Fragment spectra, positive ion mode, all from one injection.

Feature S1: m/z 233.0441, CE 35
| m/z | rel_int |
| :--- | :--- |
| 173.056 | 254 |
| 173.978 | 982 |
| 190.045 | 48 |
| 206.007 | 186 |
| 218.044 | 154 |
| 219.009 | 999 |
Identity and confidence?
Reads as inorganic or metal-containing ion. A better scan would help confirm this. It comes off at 86.4 min.

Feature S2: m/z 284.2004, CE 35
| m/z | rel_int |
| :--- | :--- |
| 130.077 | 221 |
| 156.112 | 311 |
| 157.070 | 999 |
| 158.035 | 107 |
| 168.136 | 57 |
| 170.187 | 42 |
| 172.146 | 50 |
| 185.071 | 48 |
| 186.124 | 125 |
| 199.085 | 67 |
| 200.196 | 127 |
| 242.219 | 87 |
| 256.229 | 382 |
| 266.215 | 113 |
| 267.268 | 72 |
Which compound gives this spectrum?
Ion formula probably C19H26NO+. Much of the strong signal is not assigned to this ion. It comes off at 86.7 min.

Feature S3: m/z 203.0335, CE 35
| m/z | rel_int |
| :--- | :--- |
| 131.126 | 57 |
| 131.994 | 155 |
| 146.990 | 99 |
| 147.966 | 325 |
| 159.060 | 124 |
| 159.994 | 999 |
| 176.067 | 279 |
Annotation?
Composition C11H7O4+; not identified further. A better scan would help confirm this. Much of the strong signal is not assigned to this ion. It comes off at 86.7 min.

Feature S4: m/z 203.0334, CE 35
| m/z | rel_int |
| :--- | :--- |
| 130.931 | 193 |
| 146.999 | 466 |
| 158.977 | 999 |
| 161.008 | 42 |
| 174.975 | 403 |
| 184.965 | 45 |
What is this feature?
Ion formula probably C11H7O4+. A better scan would help confirm this. Much of the strong signal is not assigned to this ion. The spectrum may be mixed. It comes off at 86.6 min.

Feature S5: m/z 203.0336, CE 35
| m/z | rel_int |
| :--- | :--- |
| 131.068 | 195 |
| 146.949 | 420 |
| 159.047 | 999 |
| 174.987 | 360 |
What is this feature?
Ion formula probably C11H7O4+. A better scan would help confirm this. It comes off at 87.2 min.

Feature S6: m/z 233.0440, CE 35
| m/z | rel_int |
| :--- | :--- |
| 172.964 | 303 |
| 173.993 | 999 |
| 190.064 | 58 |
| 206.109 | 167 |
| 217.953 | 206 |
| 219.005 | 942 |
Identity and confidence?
Reads as inorganic or metal-containing ion. A better scan would help confirm this. It comes off at 86.4 min.

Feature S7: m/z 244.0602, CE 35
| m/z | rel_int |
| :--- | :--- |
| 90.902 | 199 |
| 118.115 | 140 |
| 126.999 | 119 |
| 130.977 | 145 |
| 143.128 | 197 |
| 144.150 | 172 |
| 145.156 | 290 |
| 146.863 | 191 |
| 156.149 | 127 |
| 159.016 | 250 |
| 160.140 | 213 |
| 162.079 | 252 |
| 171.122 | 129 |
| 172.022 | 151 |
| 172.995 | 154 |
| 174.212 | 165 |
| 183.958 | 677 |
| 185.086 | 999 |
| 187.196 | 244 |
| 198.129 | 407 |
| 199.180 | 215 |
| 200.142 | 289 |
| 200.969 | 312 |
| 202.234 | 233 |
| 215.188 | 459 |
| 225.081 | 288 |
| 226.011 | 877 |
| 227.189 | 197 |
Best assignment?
Ion formula probably C13H10NO4+. This ion alone may not settle the call. Much of the strong signal is not assigned to this ion. It comes off at 86.6 min.

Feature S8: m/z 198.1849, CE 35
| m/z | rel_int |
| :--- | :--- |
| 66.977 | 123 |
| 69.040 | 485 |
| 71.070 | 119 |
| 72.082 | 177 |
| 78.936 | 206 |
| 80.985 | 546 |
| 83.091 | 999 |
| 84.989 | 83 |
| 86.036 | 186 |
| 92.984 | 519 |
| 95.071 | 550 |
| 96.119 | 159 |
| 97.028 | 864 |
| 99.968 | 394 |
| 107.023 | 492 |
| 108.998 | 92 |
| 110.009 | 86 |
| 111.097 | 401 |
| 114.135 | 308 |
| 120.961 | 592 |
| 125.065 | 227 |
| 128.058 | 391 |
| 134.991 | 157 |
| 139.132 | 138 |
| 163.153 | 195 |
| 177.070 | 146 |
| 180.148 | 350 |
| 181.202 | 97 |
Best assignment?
Ion formula probably C12H24NO+. Much of the strong signal is not assigned to this ion. It comes off at 86.4 min.

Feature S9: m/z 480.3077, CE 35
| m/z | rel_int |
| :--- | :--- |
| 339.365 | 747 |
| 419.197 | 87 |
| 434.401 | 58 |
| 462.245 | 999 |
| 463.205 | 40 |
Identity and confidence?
Composition C23H47NO7P+; not identified further. A better scan would help confirm this. Much of the strong signal is not assigned to this ion. The spectrum may be mixed. It comes off at 86.4 min.

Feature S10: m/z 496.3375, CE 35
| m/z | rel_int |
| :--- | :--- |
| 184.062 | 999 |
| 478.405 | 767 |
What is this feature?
Ion formula probably C24H51NO7P+. A better scan would help confirm this. It comes off at 86.6 min.

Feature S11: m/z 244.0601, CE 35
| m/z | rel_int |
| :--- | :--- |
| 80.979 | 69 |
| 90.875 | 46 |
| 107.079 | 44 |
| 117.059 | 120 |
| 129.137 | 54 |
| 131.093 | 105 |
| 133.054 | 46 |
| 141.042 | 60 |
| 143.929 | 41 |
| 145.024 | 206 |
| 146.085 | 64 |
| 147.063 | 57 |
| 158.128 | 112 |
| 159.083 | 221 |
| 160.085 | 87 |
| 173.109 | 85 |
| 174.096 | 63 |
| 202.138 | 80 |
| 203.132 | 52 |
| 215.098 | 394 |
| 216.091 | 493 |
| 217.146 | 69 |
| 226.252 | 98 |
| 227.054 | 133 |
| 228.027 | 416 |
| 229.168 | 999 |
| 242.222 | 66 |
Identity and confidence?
Ion formula probably C13H10NO4+. This ion alone may not settle the call. Much of the strong signal is not assigned to this ion. It comes off at 87.2 min.

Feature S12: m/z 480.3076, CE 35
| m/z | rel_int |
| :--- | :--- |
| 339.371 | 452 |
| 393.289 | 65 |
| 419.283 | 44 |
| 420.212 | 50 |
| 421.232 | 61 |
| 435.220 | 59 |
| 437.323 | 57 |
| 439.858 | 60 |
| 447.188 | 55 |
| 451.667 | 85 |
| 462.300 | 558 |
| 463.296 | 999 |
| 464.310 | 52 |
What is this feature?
Composition C23H47NO7P+; not identified further. A better scan would help confirm this. Much of the strong signal is not assigned to this ion. The spectrum may be mixed. It comes off at 86.3 min.

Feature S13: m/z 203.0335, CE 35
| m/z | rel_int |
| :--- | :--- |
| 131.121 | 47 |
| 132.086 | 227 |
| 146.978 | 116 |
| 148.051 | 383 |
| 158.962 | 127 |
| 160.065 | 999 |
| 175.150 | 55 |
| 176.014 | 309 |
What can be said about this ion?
Composition C11H7O4+; not identified further. A better scan would help confirm this. Much of the strong signal is not assigned to this ion. It comes off at 86.7 min.

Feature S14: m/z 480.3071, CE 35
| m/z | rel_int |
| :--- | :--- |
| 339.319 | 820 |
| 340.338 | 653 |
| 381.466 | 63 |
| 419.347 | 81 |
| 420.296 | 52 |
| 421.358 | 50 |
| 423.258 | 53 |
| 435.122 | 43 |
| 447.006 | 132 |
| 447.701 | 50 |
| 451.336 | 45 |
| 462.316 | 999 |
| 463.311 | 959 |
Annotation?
Composition C23H47NO7P+; not identified further. A better scan would help confirm this. Much of the strong signal is not assigned to this ion. The spectrum may be mixed. It comes off at 86.2 min.

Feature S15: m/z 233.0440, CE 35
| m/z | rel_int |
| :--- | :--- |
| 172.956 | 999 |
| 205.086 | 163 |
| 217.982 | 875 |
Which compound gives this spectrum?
Reads as inorganic or metal-containing ion. It comes off at 86.3 min.

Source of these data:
Listed for the study as a whole: Petroselinum crispum, blank sample
Mass spectrometer: LTQ-FT (Thermo Fisher Scientific)
Sample: treatment: cultivation shelf grown; organism: Petroselinum crispum; cultivar: Paramount
Data set: LC-MS analysis of parsley
Repository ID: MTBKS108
